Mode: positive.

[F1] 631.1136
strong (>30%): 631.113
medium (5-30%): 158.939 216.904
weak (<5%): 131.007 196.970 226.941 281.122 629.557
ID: Reads as inorganic or metal-containing ion. It comes off at 8.2 min.

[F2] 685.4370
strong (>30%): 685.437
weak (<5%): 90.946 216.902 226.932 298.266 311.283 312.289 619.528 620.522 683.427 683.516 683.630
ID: Ion formula C42H63NaO4P+; adduct and structure open. This ion alone may not settle the call. It comes off at 8.3 min.

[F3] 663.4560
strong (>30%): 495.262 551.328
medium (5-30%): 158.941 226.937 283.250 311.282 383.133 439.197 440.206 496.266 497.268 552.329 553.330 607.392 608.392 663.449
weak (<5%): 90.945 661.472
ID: Ion formula C42H64O4P+; adduct and structure open. This scan alone may not settle the call. It comes off at 8.4 min.

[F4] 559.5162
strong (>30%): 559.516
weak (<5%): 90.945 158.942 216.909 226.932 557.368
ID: Reads as inorganic or metal-containing ion. It comes off at 8.6 min.

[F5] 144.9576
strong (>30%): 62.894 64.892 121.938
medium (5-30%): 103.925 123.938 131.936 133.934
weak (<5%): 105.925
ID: Reads as inorganic or metal-containing ion. It comes off at 9.2 min.

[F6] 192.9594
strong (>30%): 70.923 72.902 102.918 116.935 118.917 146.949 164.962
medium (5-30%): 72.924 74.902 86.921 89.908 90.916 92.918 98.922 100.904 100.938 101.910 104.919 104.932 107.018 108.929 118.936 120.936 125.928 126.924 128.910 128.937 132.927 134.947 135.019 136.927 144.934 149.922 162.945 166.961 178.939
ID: Reads as inorganic or metal-containing ion. It comes off at 9.4 min.

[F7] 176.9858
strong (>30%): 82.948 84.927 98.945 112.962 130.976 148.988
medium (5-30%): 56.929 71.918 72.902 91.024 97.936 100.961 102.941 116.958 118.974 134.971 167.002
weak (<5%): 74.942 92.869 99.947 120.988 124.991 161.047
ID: Reads as inorganic or metal-containing ion. It comes off at 9.5 min.

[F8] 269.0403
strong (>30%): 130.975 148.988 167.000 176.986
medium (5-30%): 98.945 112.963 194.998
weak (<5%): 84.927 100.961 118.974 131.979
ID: Reads as inorganic or metal-containing ion. It comes off at 9.6 min.

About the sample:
Mass spectrometer: impact HD
Run type: pooled QC
Title: Human Skin Microbiome Isolates
